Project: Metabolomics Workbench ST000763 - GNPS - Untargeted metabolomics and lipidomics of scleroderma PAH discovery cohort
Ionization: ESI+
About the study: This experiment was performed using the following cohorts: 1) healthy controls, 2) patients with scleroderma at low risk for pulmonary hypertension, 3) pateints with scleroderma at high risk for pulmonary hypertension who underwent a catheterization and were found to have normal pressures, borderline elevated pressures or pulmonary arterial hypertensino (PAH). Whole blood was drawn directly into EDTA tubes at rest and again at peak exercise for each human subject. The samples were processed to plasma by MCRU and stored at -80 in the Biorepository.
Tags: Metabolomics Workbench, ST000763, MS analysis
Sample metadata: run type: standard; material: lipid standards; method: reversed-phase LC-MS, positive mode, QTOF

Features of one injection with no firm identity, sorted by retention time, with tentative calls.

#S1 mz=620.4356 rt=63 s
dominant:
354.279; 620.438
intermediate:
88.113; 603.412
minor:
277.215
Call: [M+NH4]+ of C32H58O10; best candidate, uncertain: Igepal CA, CC(C)(C)CC(C)(C)c1ccc(OCCOCCOCCOCCOCCOCCOCCOCCOCCO)cc1. Class: Benzene and substituted derivatives. A better scan would help confirm this. (p = 0.62).
Structure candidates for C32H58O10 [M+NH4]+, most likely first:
  0.62 Igepal CA, CC(C)(C)CC(C)(C)c1ccc(OCCOCCOCCOCCOCCOCCOCCOCCOCCO)cc1
  0.06 CCCCCCCCc1ccc(OCCOCCOCCOCCOCCOCCOCCOCCOCCO)cc1
  0.32 not listed
Annotated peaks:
  603.412 C32H59O10+ (NH3 lost)
  620.438 C32H62NO10+ (precursor)

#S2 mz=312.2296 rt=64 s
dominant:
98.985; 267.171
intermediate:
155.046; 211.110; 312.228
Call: Likely formula C14H31O4P ([M+NH4]+, ion C14H35NO4P+). Class: Organic phosphoric acids and derivatives. (p = 0.71).
Structure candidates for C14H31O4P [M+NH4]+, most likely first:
  0.11 dibutyl hexyl phosphate, CCCCCCOP(=O)(OCCCC)OCCCC
  0.04 butyl ethyl octyl phosphate, CCCCCCCCOP(=O)(OCC)OCCCC
  0.85 not listed
Annotated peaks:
  98.985 H4O4P+
  155.046 C4H12O4P+
  211.110 C8H20O4P+
  312.228 C14H35NO4P+ (precursor)

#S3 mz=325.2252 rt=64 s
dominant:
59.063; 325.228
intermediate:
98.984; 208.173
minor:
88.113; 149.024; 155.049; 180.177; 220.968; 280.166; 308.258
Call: Tentative composition C14H34N2O4P+. This ion alone may not settle the call.

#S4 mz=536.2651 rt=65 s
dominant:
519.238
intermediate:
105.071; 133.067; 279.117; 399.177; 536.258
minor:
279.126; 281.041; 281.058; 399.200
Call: Neutral losses: NH3 to 519.238. By mass alone: 105.071 C8H9+.

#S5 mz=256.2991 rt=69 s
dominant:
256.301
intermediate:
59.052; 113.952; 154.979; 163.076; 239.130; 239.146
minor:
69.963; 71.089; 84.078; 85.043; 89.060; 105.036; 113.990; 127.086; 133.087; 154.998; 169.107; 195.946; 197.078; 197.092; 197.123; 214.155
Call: The ion is C17H38N+. A better scan would help confirm this. Much of the strong signal is not assigned to this ion.

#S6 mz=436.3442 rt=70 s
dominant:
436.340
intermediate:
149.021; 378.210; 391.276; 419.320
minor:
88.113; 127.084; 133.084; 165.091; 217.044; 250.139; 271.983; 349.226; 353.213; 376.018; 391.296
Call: Tentative composition C26H46NO4+. A better scan would help confirm this.

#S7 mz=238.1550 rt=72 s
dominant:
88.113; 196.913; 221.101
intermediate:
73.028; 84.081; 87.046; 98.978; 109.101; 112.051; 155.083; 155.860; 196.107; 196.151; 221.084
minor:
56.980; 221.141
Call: By mass alone: 109.101 C8H13+, 88.113 C5H14N+, 84.081 C5H10N+, 73.028 C3H5O2+. Commonly read as 84.081 (lysine or pipecolate immonium), though other structures fit.

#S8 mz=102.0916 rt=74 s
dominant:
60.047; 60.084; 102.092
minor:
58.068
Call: Tentative composition C5H12NO+.
